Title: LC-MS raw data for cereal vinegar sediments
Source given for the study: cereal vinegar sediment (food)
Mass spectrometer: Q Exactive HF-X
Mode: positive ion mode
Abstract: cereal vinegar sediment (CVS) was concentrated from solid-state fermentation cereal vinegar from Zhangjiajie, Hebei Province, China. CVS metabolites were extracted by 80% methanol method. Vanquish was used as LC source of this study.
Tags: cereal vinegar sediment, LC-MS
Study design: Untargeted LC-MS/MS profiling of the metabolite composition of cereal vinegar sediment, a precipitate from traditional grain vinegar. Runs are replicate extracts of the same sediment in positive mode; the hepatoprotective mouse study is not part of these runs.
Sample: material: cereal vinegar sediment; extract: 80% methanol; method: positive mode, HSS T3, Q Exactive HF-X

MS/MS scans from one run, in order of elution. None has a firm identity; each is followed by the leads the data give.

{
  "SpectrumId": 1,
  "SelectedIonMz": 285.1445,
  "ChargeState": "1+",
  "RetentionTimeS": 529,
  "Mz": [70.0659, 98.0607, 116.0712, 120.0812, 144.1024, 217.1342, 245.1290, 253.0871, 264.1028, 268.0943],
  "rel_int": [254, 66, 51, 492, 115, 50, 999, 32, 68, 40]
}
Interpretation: Ion formula probably C13H21N2O5+. Another ion of the same compound would help confirm this.

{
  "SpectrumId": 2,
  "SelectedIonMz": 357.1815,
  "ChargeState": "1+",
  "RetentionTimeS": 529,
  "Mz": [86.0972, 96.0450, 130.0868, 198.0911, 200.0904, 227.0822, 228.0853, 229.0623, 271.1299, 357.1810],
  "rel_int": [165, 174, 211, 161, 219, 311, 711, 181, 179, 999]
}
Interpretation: Ion formula probably C20H25N2O4+. A better scan would help confirm this.

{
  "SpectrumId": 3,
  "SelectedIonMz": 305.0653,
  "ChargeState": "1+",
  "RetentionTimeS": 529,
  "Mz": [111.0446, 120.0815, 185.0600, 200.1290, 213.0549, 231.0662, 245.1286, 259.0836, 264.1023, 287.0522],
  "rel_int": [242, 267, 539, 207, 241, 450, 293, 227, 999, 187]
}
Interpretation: Neutral losses: C2H2O3 to 231.0662. Small ions: 111.0446 C6H7O2+.

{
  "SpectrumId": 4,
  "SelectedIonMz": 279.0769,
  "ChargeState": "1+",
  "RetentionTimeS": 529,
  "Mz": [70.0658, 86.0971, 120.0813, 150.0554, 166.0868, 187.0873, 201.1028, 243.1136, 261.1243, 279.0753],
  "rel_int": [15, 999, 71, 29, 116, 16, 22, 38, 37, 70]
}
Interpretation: Small ions: 86.0971 C5H12N+. Often a marker: 86.0971 (leucine or isoleucine immonium); isomers are possible.

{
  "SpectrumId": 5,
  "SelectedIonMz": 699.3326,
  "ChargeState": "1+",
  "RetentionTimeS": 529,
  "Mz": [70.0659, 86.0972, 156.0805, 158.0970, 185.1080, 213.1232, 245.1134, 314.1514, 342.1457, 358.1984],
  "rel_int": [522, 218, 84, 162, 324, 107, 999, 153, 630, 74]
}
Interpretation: Small ions: 158.0970 C11H12N+, 86.0972 C5H12N+, 70.0659 C4H8N+. Often a marker: 86.0972 (leucine or isoleucine immonium), 70.0659 (proline immonium); isomers are possible.

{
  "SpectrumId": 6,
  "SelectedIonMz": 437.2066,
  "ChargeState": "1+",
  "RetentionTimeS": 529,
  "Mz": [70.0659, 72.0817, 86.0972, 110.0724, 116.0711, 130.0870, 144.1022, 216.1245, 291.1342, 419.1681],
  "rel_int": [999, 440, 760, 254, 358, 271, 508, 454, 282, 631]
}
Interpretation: Small ions: 144.1022 C7H14NO2+, 130.0870 C6H12NO2+, 116.0711 C5H10NO2+, 86.0972 C5H12N+, 70.0659 C4H8N+. Often a marker: 86.0972 (leucine or isoleucine immonium), 70.0659 (proline immonium); isomers are possible.

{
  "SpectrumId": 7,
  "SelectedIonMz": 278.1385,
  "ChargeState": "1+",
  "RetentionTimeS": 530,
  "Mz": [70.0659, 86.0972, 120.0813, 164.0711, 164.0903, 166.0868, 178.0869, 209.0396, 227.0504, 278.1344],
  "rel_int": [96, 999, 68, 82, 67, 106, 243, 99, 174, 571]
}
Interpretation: Ranked ion formulas (unconfirmed): C15H20NO4+ (score 0.75, explains 58%). If C15H20NO4+: assigned ions: 178.0869 C10H12NO2+, 166.0868 C9H12NO2+, 164.0711 C9H10NO2+, 120.0813 C8H10N+, 86.0972 C5H12N+, 70.0659 C4H8N+.

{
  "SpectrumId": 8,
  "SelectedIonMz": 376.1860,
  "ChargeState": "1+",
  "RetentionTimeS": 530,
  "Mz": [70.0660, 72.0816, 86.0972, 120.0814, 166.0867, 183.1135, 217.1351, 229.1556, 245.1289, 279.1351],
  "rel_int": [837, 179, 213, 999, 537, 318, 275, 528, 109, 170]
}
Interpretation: Small ions: 120.0814 C8H10N+, 86.0972 C5H12N+, 72.0816 C4H10N+, 70.0660 C4H8N+. Often a marker: 120.0814 (phenylalanine immonium), 86.0972 (leucine or isoleucine immonium), 70.0660 (proline immonium); isomers are possible. Ranked ion formulas (unconfirmed): C19H26N3O5+ (score 0.09, explains 79%).
